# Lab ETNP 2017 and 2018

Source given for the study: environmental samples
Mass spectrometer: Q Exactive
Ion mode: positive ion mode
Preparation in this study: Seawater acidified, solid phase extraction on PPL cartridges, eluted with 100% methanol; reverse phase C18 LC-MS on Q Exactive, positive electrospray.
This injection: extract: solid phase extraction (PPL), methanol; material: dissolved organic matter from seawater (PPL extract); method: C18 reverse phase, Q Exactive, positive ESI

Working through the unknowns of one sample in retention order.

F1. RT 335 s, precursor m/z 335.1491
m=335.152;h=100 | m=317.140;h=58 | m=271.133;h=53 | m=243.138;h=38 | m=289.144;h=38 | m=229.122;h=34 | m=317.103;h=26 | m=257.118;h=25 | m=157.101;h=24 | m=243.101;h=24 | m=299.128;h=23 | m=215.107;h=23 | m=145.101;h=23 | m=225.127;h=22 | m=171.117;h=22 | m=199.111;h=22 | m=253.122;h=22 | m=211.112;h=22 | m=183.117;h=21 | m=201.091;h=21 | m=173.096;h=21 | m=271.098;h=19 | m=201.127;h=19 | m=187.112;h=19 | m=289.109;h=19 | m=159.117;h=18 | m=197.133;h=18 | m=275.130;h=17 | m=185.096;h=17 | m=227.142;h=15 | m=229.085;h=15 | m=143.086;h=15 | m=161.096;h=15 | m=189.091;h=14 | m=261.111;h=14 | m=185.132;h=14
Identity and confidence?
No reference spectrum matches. No confident formula. Precursor loses 2 H2O to 299.128, CH2O2 to 289.144, CH2O2 + H2O to 271.133, C6H10O5 to 173.096. Low-mass fragments fit 171.117 C13H15+, 159.117 C12H15+, 157.101 C12H13+, 145.101 C11H13+, 143.086 C11H11+.

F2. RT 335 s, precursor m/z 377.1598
m=377.161;h=100 "C20H25O7+ (precursor)" | m=359.151;h=48 | m=313.144;h=36 "C19H21O4+ loss of CH2O2 + H2O" | m=331.155;h=31 "C19H23O5+ loss of CH2O2" | m=341.140;h=24 "C20H21O5+ loss of 2 H2O" | m=331.118;h=23 "C18H19O6+ loss of C2H6O" | m=359.112;h=22 | m=285.149;h=21 "C18H21O3+ loss of C2H4O4" | m=313.108;h=19 | m=295.133;h=19 "C19H19O3+ loss of CH6O4" | m=157.101;h=18 "C12H13+" | m=267.138;h=18 "C18H19O2+ loss of C2H6O5" | m=253.122;h=18 "C17H17O2+ loss of C3H8O5" | m=225.128;h=16 "C16H17O+ loss of C4H8O6" | m=211.113;h=15 "C15H15O+ loss of C5H10O6" | m=285.113;h=15 "C17H17O4+ loss of C3H8O3" | m=241.122;h=15 "C16H17O2+ loss of C4H8O5" | m=243.100;h=14 | m=257.118;h=14 "C16H17O3+ loss of C4H8O4" | m=317.140;h=14 | m=159.080;h=14 "C11H11O+" | m=171.117;h=14 "C13H15+" | m=229.122;h=14 | m=299.128;h=14 "C18H19O4+ loss of C2H6O3" | m=145.101;h=14 "C11H13+" | m=199.112;h=13 "C14H15O+ loss of C6H10O6" | m=119.086;h=13 "C9H11+" | m=169.102;h=13 "C13H13+" | m=215.107;h=13 "C14H15O2+ loss of C6H10O5" | m=271.134;h=13 "C17H19O3+ loss of C3H6O4" | m=239.108;h=13 "C16H15O2+ loss of C4H10O5" | m=227.107;h=12 "C15H15O2+ loss of C5H10O5" | m=143.086;h=12 "C11H11+" | m=197.133;h=12 "C15H17+ loss of C5H8O7" | m=243.138;h=12 "C16H19O2+ loss of C4H6O5" | m=183.117;h=11 "C14H15+ loss of C6H10O7"
What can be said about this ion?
C20H25O7+; most likely C20H24O7 as [M+H]+. No structure assigned.
Ranked candidates for C20H24O7 [M+H]+: Ailanthone, C=C1C(O)C2(O)OCC34C(CC5C(C)=CC(=O)C(O)C5(C)C23)OC(=O)CC14 7%; CC1C(=O)OC2CC34C5CC(C(C)(C)C)C36CC(=O)OC6OC4(C(=O)O5)C21 5%; Shinjudilactone, CC1=CC(=O)C(O)C2(C)C1CC1OC(=O)CC3C(C)C4(O)C(=O)OCC13C42 5%; not listed 83%

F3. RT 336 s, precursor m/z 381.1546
m=381.155;h=100 "C19H25O8+ (precursor)" | m=363.146;h=85 | m=317.139;h=79 "C18H21O5+ loss of CH2O2 + H2O" | m=345.134;h=62 "C19H21O6+ loss of 2 H2O" | m=299.128;h=53 "C18H19O4+ loss of CH6O4" | m=271.133;h=50 "C17H19O3+ loss of C2H6O5" | m=335.150;h=47 "C18H23O6+ loss of CH2O2" | m=257.117;h=39 "C16H17O3+ loss of C3H8O5" | m=229.122;h=38 "C15H17O2+ loss of C4H8O6" | m=289.144;h=36 "C17H21O4+ loss of C2H4O4" | m=215.107;h=33 "C14H15O2+ loss of C5H10O6" | m=243.138;h=32 "C16H19O2+ loss of C3H6O6" | m=327.123;h=29 "C19H19O5+ loss of 3 H2O" | m=275.128;h=27 "C16H19O4+ loss of C3H6O4" | m=211.113;h=27 | m=183.117;h=26 "C14H15+ loss of C5H10O8" | m=175.076;h=25 "C11H11O2+" | m=303.123;h=25 "C17H19O5+ loss of C2H6O3" | m=317.102;h=25 "C17H17O6+ loss of C2H8O2" | m=201.091;h=25 "C13H13O2+ loss of C6H12O6" | m=273.149;h=24 "C17H21O3+ loss of C2H4O5" | m=157.101;h=24 "C12H13+" | m=289.108;h=23 "C16H17O5+ loss of C3H8O3" | m=187.112;h=23 "C13H15O+ loss of C6H10O7" | m=203.107;h=23 "C13H15O2+ loss of C6H10O6" | m=335.112;h=23 "C17H19O7+ loss of C2H6O" | m=199.112;h=23 "C14H15O+ loss of C5H10O7" | m=171.117;h=23 "C13H15+" | m=243.101;h=23 "C15H15O3+ loss of C4H10O5" | m=145.102;h=22 "C11H13+" | m=109.065;h=22 "C7H9O+" | m=189.092;h=22 "C12H13O2+ loss of C7H12O6" | m=345.171;h=21 | m=161.097;h=21 "C11H13O+" | m=225.127;h=21 "C16H17O+ loss of C3H8O7" | m=173.097;h=21 "C12H13O+"
What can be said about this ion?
C19H25O8+; most likely C19H24O8 as [M+H]+. No structure assigned.

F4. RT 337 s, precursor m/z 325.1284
m=325.127;h=100 "C16H21O7+ (precursor)" | m=261.113;h=77 "C15H17O4+ loss of CH2O2 + H2O" | m=307.119;h=69 | m=279.122;h=65 "C15H19O5+ loss of CH2O2" | m=215.107;h=58 "C14H15O2+ loss of C2H6O5" | m=233.117;h=47 "C14H17O3+ loss of C2H4O4" | m=187.111;h=44 "C13H15O+ loss of C3H6O6" | m=219.101;h=44 "C13H15O3+ loss of C3H6O4" | m=289.108;h=42 "C16H17O5+ loss of 2 H2O" | m=191.107;h=41 "C12H15O2+ loss of C4H6O5" | m=201.091;h=38 "C13H13O2+ loss of C3H8O5" | m=173.096;h=38 "C12H13O+ loss of C4H8O6" | m=243.102;h=37 "C15H15O3+ loss of CH6O4" | m=307.157;h=33 | m=159.117;h=33 "C12H15+ loss of C4H6O7" | m=175.112;h=32 "C12H15O+ loss of C4H6O6" | m=217.122;h=32 "C14H17O2+ loss of C2H4O5" | m=145.102;h=30 "C11H13+ loss of C5H8O7" | m=189.127;h=29 "C13H17O+ loss of C3H4O6" | m=205.122;h=29 "C13H17O2+ loss of C3H4O5" | m=119.086;h=27 "C9H11+" | m=157.101;h=27 "C12H13+ loss of C4H8O7" | m=289.145;h=27 | m=133.102;h=26 "C10H13+ loss of C6H8O7" | m=247.096;h=26 "C14H15O4+ loss of C2H6O3" | m=171.117;h=26 "C13H15+ loss of C3H6O7" | m=243.138;h=25 | m=161.096;h=24 "C11H13O+ loss of C5H8O6" | m=135.080;h=24 "C9H11O+ loss of C7H10O6" | m=159.081;h=23 "C11H11O+ loss of C5H10O6" | m=205.087;h=23 "C12H13O3+ loss of C4H8O4" | m=229.086;h=23 "C14H13O3+ loss of C2H8O4" | m=177.091;h=22 "C11H13O2+ loss of C5H8O5" | m=203.107;h=22 "C13H15O2+ loss of C3H6O5" | m=83.049;h=21 "C5H7O+" | m=107.086;h=21 "C8H11+"
Annotation?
C16H21O7+; most likely C16H20O7 as [M+H]+. No structure assigned.

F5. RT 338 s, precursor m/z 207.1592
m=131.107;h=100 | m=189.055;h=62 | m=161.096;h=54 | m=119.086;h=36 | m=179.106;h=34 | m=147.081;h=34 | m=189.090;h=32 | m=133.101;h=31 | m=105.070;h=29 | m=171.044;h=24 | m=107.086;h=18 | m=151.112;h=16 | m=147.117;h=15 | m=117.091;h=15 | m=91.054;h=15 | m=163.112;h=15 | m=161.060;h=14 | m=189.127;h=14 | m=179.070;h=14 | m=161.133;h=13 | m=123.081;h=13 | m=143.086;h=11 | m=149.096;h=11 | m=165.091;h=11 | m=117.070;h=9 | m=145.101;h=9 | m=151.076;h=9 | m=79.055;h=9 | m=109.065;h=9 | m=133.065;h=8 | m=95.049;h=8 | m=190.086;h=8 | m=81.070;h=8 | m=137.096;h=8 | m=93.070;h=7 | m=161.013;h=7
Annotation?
C10H23O4+; most likely C10H22O4 as [M+H]+. No structure assigned.

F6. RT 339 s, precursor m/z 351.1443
m=351.144;h=100 "C18H23O7+ (precursor)" | m=333.135;h=75 | m=287.128;h=63 "C17H19O4+ loss of CH2O2 + H2O" | m=305.139;h=50 "C17H21O5+ loss of CH2O2" | m=259.134;h=44 "C16H19O3+ loss of C2H4O4" | m=241.123;h=40 "C16H17O2+ loss of C2H6O5" | m=171.117;h=37 "C13H15+ loss of C5H8O7" | m=315.124;h=36 "C18H19O5+ loss of 2 H2O" | m=245.117;h=34 "C15H17O3+ loss of C3H6O4" | m=269.118;h=34 "C17H17O3+ loss of CH6O4" | m=199.112;h=33 "C14H15O+ loss of C4H8O6" | m=243.138;h=28 "C16H19O2+ loss of C2H4O5" | m=227.107;h=27 "C15H15O2+ loss of C3H8O5" | m=273.113;h=25 "C16H17O4+ loss of C2H6O3" | m=145.101;h=25 "C11H13+" | m=213.127;h=24 "C15H17O+ loss of C3H6O6" | m=187.112;h=24 "C13H15O+ loss of C5H8O6" | m=217.123;h=24 "C14H17O2+ loss of C4H6O5" | m=157.102;h=23 "C12H13+ loss of C6H10O7" | m=315.159;h=23 | m=203.107;h=23 "C13H15O2+ loss of C5H8O5" | m=159.081;h=22 "C11H11O+ loss of C7H12O6" | m=161.096;h=22 "C11H13O+ loss of C7H10O6" | m=231.101;h=22 "C14H15O3+ loss of C4H8O4" | m=333.172;h=21 | m=291.124;h=21 "C16H19O5+ loss of C2H4O2" | m=173.096;h=20 "C12H13O+ loss of C6H10O6" | m=287.165;h=20 | m=231.138;h=19 "C15H19O2+ loss of C3H4O5" | m=201.128;h=18 "C14H17O+ loss of C4H6O6" | m=185.132;h=18 "C14H17+ loss of C4H6O7" | m=175.076;h=17 "C11H11O2+ loss of C7H12O5" | m=119.086;h=17 "C9H11+" | m=185.097;h=17 "C13H13O+ loss of C5H10O6" | m=143.086;h=17 "C11H11+" | m=197.133;h=16 "C15H17+ loss of C3H6O7"
What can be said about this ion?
C18H23O7+; most likely C18H22O7 as [M+H]+. No structure assigned.

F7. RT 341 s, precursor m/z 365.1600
m=365.161;h=100 "C19H25O7+ (precursor)" | m=301.144;h=84 "C18H21O4+ loss of CH2O2 + H2O" | m=347.151;h=69 | m=319.156;h=48 | m=347.113;h=44 | m=329.140;h=44 "C19H21O5+ loss of 2 H2O" | m=301.108;h=42 "C17H17O5+ loss of C2H8O2" | m=255.139;h=39 "C17H19O2+ loss of C2H6O5" | m=283.134;h=37 "C18H19O3+ loss of CH6O4" | m=273.113;h=36 "C16H17O4+ loss of C3H8O3" | m=229.123;h=32 "C15H17O2+ loss of C4H8O5" | m=133.102;h=32 "C10H13+" | m=241.123;h=31 "C16H17O2+ loss of C3H8O5" | m=273.148;h=31 | m=319.119;h=31 "C17H19O6+ loss of C2H6O" | m=213.127;h=31 "C15H17O+ loss of C4H8O6" | m=231.138;h=29 "C15H19O2+ loss of C4H6O5" | m=199.112;h=29 "C14H15O+ loss of C5H10O6" | m=157.101;h=28 "C12H13+" | m=227.107;h=27 "C15H15O2+ loss of C4H10O5" | m=215.107;h=27 "C14H15O2+ loss of C5H10O5" | m=259.134;h=27 "C16H19O3+ loss of C3H6O4" | m=287.129;h=26 "C17H19O4+ loss of C2H6O3" | m=171.118;h=25 "C13H15+ loss of C6H10O7" | m=245.117;h=24 "C15H17O3+ loss of C4H8O4" | m=173.097;h=24 "C12H13O+ loss of C7H12O6" | m=183.117;h=24 "C14H15+ loss of C5H10O7" | m=159.080;h=24 "C11H11O+" | m=203.107;h=23 "C13H15O2+ loss of C6H10O5" | m=213.092;h=23 "C14H13O2+ loss of C5H12O5" | m=185.133;h=23 "C14H17+ loss of C5H8O7" | m=189.092;h=22 "C12H13O2+ loss of C7H12O5" | m=187.112;h=22 "C13H15O+ loss of C6H10O6" | m=329.102;h=21 | m=161.096;h=21 "C11H13O+" | m=185.096;h=21 "C13H13O+ loss of C6H12O6"
Annotation?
C19H25O7+; most likely C19H24O7 as [M+H]+. No structure assigned.

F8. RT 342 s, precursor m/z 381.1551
m=381.156;h=100 "C19H25O8+ (precursor)" | m=363.147;h=89 | m=317.139;h=79 "C18H21O5+ loss of CH2O2 + H2O" | m=271.134;h=63 "C17H19O3+ loss of C2H6O5" | m=299.128;h=59 "C18H19O4+ loss of CH6O4" | m=345.135;h=54 "C19H21O6+ loss of 2 H2O" | m=335.150;h=50 "C18H23O6+ loss of CH2O2" | m=289.144;h=48 "C17H21O4+ loss of C2H4O4" | m=229.122;h=47 "C15H17O2+ loss of C4H8O6" | m=257.118;h=39 "C16H17O3+ loss of C3H8O5" | m=215.107;h=35 "C14H15O2+ loss of C5H10O6" | m=243.138;h=34 "C16H19O2+ loss of C3H6O6" | m=275.129;h=31 "C16H19O4+ loss of C3H6O4" | m=173.096;h=31 "C12H13O+" | m=211.112;h=30 "C15H15O+ loss of C4H10O7" | m=157.101;h=29 "C12H13+" | m=289.108;h=29 "C16H17O5+ loss of C3H8O3" | m=299.165;h=28 | m=243.102;h=28 "C15H15O3+ loss of C4H10O5" | m=171.117;h=28 "C13H15+" | m=327.124;h=26 | m=321.135;h=26 | m=285.112;h=26 "C17H17O4+ loss of C2H8O4" | m=201.127;h=25 "C14H17O+ loss of C5H8O7" | m=317.103;h=25 "C17H17O6+ loss of C2H8O2" | m=225.128;h=25 "C16H17O+ loss of C3H8O7" | m=253.123;h=25 "C17H17O2+ loss of C2H8O6" | m=187.113;h=25 "C13H15O+ loss of C6H10O7" | m=201.092;h=24 "C13H13O2+ loss of C6H12O6" | m=185.097;h=23 "C13H13O+ loss of C6H12O7" | m=189.091;h=23 "C12H13O2+ loss of C7H12O6" | m=271.097;h=23 "C16H15O4+ loss of C3H10O4" | m=303.124;h=23 "C17H19O5+ loss of C2H6O3" | m=185.132;h=23 "C14H17+ loss of C5H8O8" | m=199.112;h=23 "C14H15O+ loss of C5H10O7" | m=183.117;h=22 "C14H15+ loss of C5H10O8"
What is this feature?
C19H25O8+; most likely C19H24O8 as [M+H]+. No structure assigned.

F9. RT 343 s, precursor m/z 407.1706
m=407.172;h=100 "C21H27O8+ (precursor)" | m=389.167;h=52 | m=343.156;h=50 | m=389.124;h=41 | m=371.150;h=41 "C21H23O6+ loss of 2 H2O" | m=343.118;h=37 "C19H19O6+ loss of C2H8O2" | m=325.144;h=34 "C20H21O4+ loss of CH6O4" | m=297.149;h=29 "C19H21O3+ loss of C2H6O5" | m=361.168;h=28 | m=255.139;h=28 "C17H19O2+ loss of C4H8O6" | m=315.123;h=27 "C18H19O5+ loss of C3H8O3" | m=283.133;h=25 "C18H19O3+ loss of C3H8O5" | m=301.144;h=24 "C18H21O4+ loss of C3H6O4" | m=353.138;h=24 "C21H21O5+ loss of 3 H2O" | m=315.160;h=24 "C19H23O4+ loss of C2H4O4" | m=361.125;h=23 | m=269.117;h=22 "C17H17O3+ loss of C4H10O5" | m=225.128;h=22 "C16H17O+ loss of C5H10O7" | m=297.113;h=21 "C18H17O4+ loss of C3H10O4" | m=329.140;h=21 | m=227.107;h=21 "C15H15O2+ loss of C6H12O6" | m=253.124;h=21 | m=223.113;h=20 "C16H15O+ loss of C5H12O7" | m=157.102;h=20 "C12H13+" | m=325.107;h=20 "C19H17O5+ loss of C2H10O3" | m=299.129;h=20 "C18H19O4+ loss of C3H8O4" | m=171.117;h=19 "C13H15+" | m=173.097;h=19 "C12H13O+" | m=213.128;h=19 "C15H17O+ loss of C6H10O7" | m=185.096;h=19 "C13H13O+" | m=255.102;h=18 "C16H15O3+ loss of C5H12O5" | m=159.081;h=18 "C11H11O+" | m=183.117;h=18 "C14H15+" | m=197.096;h=17 "C14H13O+" | m=109.065;h=17 "C7H9O+" | m=243.138;h=17 "C16H19O2+ loss of C5H8O6"
Annotation?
C21H27O8+; most likely C21H26O8 as [M+H]+. No structure assigned.

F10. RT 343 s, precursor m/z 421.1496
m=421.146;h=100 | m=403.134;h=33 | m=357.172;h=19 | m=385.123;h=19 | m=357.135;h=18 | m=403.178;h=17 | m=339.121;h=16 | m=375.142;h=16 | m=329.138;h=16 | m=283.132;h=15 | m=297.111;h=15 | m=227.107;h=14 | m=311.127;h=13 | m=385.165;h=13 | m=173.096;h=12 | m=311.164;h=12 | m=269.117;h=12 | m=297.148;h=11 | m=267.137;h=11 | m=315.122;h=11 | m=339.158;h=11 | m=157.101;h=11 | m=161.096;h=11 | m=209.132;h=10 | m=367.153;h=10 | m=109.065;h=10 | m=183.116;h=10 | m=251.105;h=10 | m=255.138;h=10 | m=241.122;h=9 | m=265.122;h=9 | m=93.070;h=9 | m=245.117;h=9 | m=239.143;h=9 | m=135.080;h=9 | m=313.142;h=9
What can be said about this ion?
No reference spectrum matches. No confident formula. Precursor loses C6H8O6 to 245.117. Low-mass fragments fit 109.065 C7H9O+, 93.070 C7H9+.

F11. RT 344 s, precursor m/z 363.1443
m=363.144;h=100 "C19H23O7+ (precursor)" | m=345.135;h=32 | m=299.129;h=29 "C18H19O4+ loss of CH2O2 + H2O" | m=317.139;h=25 "C18H21O5+ loss of CH2O2" | m=271.134;h=21 "C17H19O3+ loss of C2H4O4" | m=345.172;h=18 | m=327.124;h=16 "C19H19O5+ loss of 2 H2O" | m=253.123;h=15 "C17H17O2+ loss of C2H6O5" | m=157.101;h=15 "C12H13+" | m=257.117;h=14 "C16H17O3+ loss of C3H6O4" | m=229.123;h=14 "C15H17O2+ loss of C4H6O5" | m=211.113;h=13 "C15H15O+ loss of C4H8O6" | m=225.128;h=13 "C16H17O+ loss of C3H6O6" | m=255.138;h=12 "C17H19O2+ loss of C2H4O5" | m=281.117;h=12 "C18H17O3+ loss of CH6O4" | m=171.117;h=12 "C13H15+ loss of C6H8O7" | m=243.138;h=12 "C16H19O2+ loss of C3H4O5" | m=327.161;h=11 | m=183.117;h=11 "C14H15+ loss of C5H8O7" | m=215.106;h=11 "C14H15O2+ loss of C5H8O5" | m=285.113;h=11 "C17H17O4+ loss of C2H6O3" | m=199.112;h=11 "C14H15O+ loss of C5H8O6" | m=299.165;h=11 | m=145.101;h=10 "C11H13+" | m=173.097;h=10 "C12H13O+ loss of C7H10O6" | m=147.081;h=10 "C10H11O+" | m=317.176;h=10 | m=197.133;h=10 "C15H17+ loss of C4H6O7" | m=109.065;h=9 "C7H9O+" | m=197.097;h=9 "C14H13O+ loss of C5H10O6" | m=303.124;h=9 | m=281.155;h=9 | m=289.144;h=9 "C17H21O4+ loss of C2H2O3" | m=239.108;h=9 "C16H15O2+ loss of C3H8O5" | m=187.111;h=9 "C13H15O+ loss of C6H8O6" | m=201.091;h=9 "C13H13O2+ loss of C6H10O5"
Best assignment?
Composition C19H23O7+; not identified further. May be an in-source fragment.

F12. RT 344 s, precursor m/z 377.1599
m=377.161;h=100 "C20H25O7+ (precursor)" | m=359.151;h=42 | m=313.144;h=36 "C19H21O4+ loss of CH2O2 + H2O" | m=331.155;h=35 "C19H23O5+ loss of CH2O2" | m=359.112;h=26 | m=341.140;h=22 "C20H21O5+ loss of 2 H2O" | m=267.138;h=20 "C18H19O2+ loss of C2H6O5" | m=271.134;h=19 "C17H19O3+ loss of C3H6O4" | m=285.149;h=17 "C18H21O3+ loss of C2H4O4" | m=225.127;h=16 "C16H17O+ loss of C4H8O6" | m=239.107;h=16 "C16H15O2+ loss of C4H10O5" | m=227.108;h=16 "C15H15O2+ loss of C5H10O5" | m=295.134;h=16 "C19H19O3+ loss of CH6O4" | m=257.118;h=16 "C16H17O3+ loss of C4H8O4" | m=331.118;h=16 "C18H19O6+ loss of C2H6O" | m=285.114;h=16 | m=243.101;h=14 "C15H15O3+ loss of C5H10O4" | m=157.101;h=14 "C12H13+" | m=229.123;h=14 "C15H17O2+ loss of C5H8O5" | m=313.108;h=14 "C18H17O5+ loss of C2H8O2" | m=241.123;h=14 "C16H17O2+ loss of C4H8O5" | m=211.111;h=13 "C15H15O+ loss of C5H10O6" | m=197.134;h=13 "C15H17+ loss of C5H8O7" | m=215.107;h=13 "C14H15O2+ loss of C6H10O5" | m=299.129;h=12 | m=199.112;h=12 "C14H15O+ loss of C6H10O6" | m=269.118;h=11 "C17H17O3+ loss of C3H8O4" | m=169.101;h=11 "C13H13+" | m=183.117;h=11 "C14H15+ loss of C6H10O7" | m=239.144;h=11 "C17H19O+ loss of C3H6O6" | m=269.154;h=11 "C18H21O2+ loss of C2H4O5" | m=119.086;h=11 "C9H11+" | m=253.122;h=10 "C17H17O2+ loss of C3H8O5" | m=345.146;h=10 | m=267.103;h=10 "C17H15O3+ loss of C3H10O4" | m=189.091;h=10 "C12H13O2+ loss of C8H12O5"
Identity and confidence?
C20H25O7+; most likely C20H24O7 as [M+H]+. No structure assigned.
Ranked candidates for C20H24O7 [M+H]+: Ailanthone, C=C1C(O)C2(O)OCC34C(CC5C(C)=CC(=O)C(O)C5(C)C23)OC(=O)CC14 7%; CC1C(=O)OC2CC34C5CC(C(C)(C)C)C36CC(=O)OC6OC4(C(=O)O5)C21 5%; Shinjudilactone, CC1=CC(=O)C(O)C2(C)C1CC1OC(=O)CC3C(C)C4(O)C(=O)OCC13C42 5%; not listed 83%

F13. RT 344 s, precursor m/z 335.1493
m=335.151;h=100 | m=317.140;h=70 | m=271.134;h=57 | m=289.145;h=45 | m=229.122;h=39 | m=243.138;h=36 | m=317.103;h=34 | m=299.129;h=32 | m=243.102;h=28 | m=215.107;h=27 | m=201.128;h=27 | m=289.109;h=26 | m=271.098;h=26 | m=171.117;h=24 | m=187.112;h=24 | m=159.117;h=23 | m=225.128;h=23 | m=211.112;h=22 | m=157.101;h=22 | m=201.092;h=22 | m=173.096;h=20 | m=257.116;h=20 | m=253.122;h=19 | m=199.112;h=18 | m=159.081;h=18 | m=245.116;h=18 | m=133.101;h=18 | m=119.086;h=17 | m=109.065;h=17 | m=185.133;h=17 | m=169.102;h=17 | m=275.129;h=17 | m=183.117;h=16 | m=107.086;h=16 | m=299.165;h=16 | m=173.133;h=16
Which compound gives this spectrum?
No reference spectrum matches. No confident formula. Precursor loses 2 H2O to 299.129, CH2O2 to 289.145, C2H6O to 289.109, CH2O2 + H2O to 271.134. Low-mass fragments fit 173.133 C13H17+, 171.117 C13H15+, 169.102 C13H13+, 159.117 C12H15+, 157.101 C12H13+, 133.101 C10H13+, 119.086 C9H11+, 109.065 C7H9O+, 107.086 C8H11+.

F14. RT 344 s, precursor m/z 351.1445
m=351.144;h=100 "C18H23O7+ (precursor)" | m=287.129;h=43 "C17H19O4+ loss of CH2O2 + H2O" | m=333.135;h=39 | m=305.139;h=27 "C17H21O5+ loss of CH2O2" | m=241.123;h=26 "C16H17O2+ loss of C2H6O5" | m=315.124;h=24 "C18H19O5+ loss of 2 H2O" | m=259.133;h=22 "C16H19O3+ loss of C2H4O4" | m=269.118;h=21 "C17H17O3+ loss of CH6O4" | m=245.118;h=18 "C15H17O3+ loss of C3H6O4" | m=227.107;h=18 "C15H15O2+ loss of C3H8O5" | m=315.160;h=16 | m=199.112;h=16 "C14H15O+ loss of C4H8O6" | m=213.128;h=15 "C15H17O+ loss of C3H6O6" | m=243.138;h=14 "C16H19O2+ loss of C2H4O5" | m=157.101;h=14 "C12H13+ loss of C6H10O7" | m=203.107;h=14 "C13H15O2+ loss of C5H8O5" | m=287.164;h=13 | m=217.122;h=13 "C14H17O2+ loss of C4H6O5" | m=171.117;h=13 "C13H15+ loss of C5H8O7" | m=173.096;h=13 "C12H13O+ loss of C6H10O6" | m=197.133;h=12 "C15H17+ loss of C3H6O7" | m=333.174;h=12 | m=291.123;h=12 "C16H19O5+ loss of C2H4O2" | m=201.091;h=12 "C13H13O2+ loss of C5H10O5" | m=185.097;h=12 "C13H13O+ loss of C5H10O6" | m=187.112;h=12 "C13H15O+ loss of C5H8O6" | m=201.128;h=12 "C14H17O+ loss of C4H6O6" | m=175.076;h=12 "C11H11O2+ loss of C7H12O5" | m=119.086;h=11 "C9H11+" | m=213.091;h=11 "C14H13O2+ loss of C4H10O5" | m=273.113;h=11 "C16H17O4+ loss of C2H6O3" | m=177.091;h=11 "C11H13O2+ loss of C7H10O5" | m=269.154;h=10 | m=145.101;h=10 "C11H13+" | m=189.091;h=10 "C12H13O2+ loss of C6H10O5" | m=215.107;h=10 "C14H15O2+ loss of C4H8O5"
What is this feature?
C18H23O7+; most likely C18H22O7 as [M+H]+. No structure assigned.

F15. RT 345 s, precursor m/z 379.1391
m=231.077;h=100 | m=379.138;h=74 "C19H23O8+ (precursor)" | m=185.071;h=51 | m=361.129;h=35 "C19H21O7+ loss of H2O" | m=315.124;h=31 "C18H19O5+ loss of CH2O2 + H2O" | m=361.169;h=26 | m=287.129;h=25 "C17H19O4+ loss of C2H4O4" | m=333.135;h=25 | m=315.160;h=24 | m=269.118;h=21 "C17H17O3+ loss of C2H6O5" | m=241.123;h=20 "C16H17O2+ loss of C3H6O6" | m=343.156;h=18 | m=199.112;h=18 "C14H15O+ loss of C5H8O7" | m=273.113;h=17 "C16H17O4+ loss of C3H6O4" | m=269.152;h=16 | m=297.119;h=16 | m=227.107;h=16 "C15H15O2+ loss of C4H8O6" | m=297.149;h=16 | m=225.128;h=16 "C16H17O+ loss of C3H6O7" | m=271.134;h=15 "C17H19O3+ loss of C2H4O5" | m=255.139;h=15 "C17H19O2+ loss of C2H4O6" | m=159.092;h=14 | m=215.107;h=14 "C14H15O2+ loss of C5H8O6" | m=213.092;h=14 "C14H13O2+ loss of C5H10O6" | m=343.118;h=14 "C19H19O6+ loss of 2 H2O" | m=183.117;h=13 "C14H15+ loss of C5H8O8" | m=229.123;h=12 "C15H17O2+ loss of C4H6O6" | m=171.117;h=12 "C13H15+" | m=213.127;h=12 "C15H17O+ loss of C4H6O7" | m=255.101;h=12 "C16H15O3+ loss of C3H8O5" | m=185.096;h=12 "C13H13O+ loss of C6H10O7" | m=333.172;h=12 | m=197.133;h=12 "C15H17+ loss of C4H6O8" | m=109.065;h=11 "C7H9O+" | m=187.112;h=11 "C13H15O+ loss of C6H8O7" | m=223.113;h=11 "C16H15O+ loss of C3H8O7"
Identity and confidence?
Ion formula probably C19H23O8+.

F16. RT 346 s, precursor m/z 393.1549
m=393.154;h=100 "C20H25O8+ (precursor)" | m=375.146;h=41 | m=329.139;h=34 "C19H21O5+ loss of CH2O2 + H2O" | m=347.151;h=22 | m=357.134;h=21 "C20H21O6+ loss of 2 H2O" | m=301.144;h=20 "C18H21O4+ loss of C2H4O4" | m=283.134;h=19 "C18H19O3+ loss of C2H6O5" | m=255.138;h=16 "C17H19O2+ loss of C3H6O6" | m=311.128;h=16 "C19H19O4+ loss of CH6O4" | m=241.122;h=16 "C16H17O2+ loss of C4H8O6" | m=287.129;h=15 "C17H19O4+ loss of C3H6O4" | m=269.118;h=14 "C17H17O3+ loss of C3H8O5" | m=227.107;h=14 "C15H15O2+ loss of C5H10O6" | m=173.096;h=13 "C12H13O+" | m=315.123;h=12 "C18H19O5+ loss of C2H6O3" | m=183.117;h=12 "C14H15+" | m=157.101;h=11 "C12H13+" | m=333.135;h=10 | m=213.127;h=10 "C15H17O+ loss of C5H8O7" | m=225.127;h=10 "C16H17O+ loss of C4H8O7" | m=265.123;h=10 "C18H17O2+ loss of C2H8O6" | m=211.112;h=10 "C15H15O+ loss of C5H10O7" | m=171.117;h=10 "C13H15+" | m=199.112;h=10 "C14H15O+ loss of C6H10O7" | m=109.065;h=9 "C7H9O+" | m=339.124;h=9 | m=273.113;h=9 "C16H17O4+ loss of C4H8O4" | m=119.086;h=9 "C9H11+" | m=107.086;h=9 "C8H11+" | m=329.176;h=9 | m=135.081;h=9 "C9H11O+" | m=255.103;h=9 "C16H15O3+ loss of C4H10O5" | m=243.138;h=8 "C16H19O2+ loss of C4H6O6" | m=145.102;h=8 "C11H13+" | m=257.118;h=8 "C16H17O3+ loss of C4H8O5" | m=203.107;h=8 "C13H15O2+ loss of C7H10O6"
What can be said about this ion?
Composition C20H25O8+; not identified further.
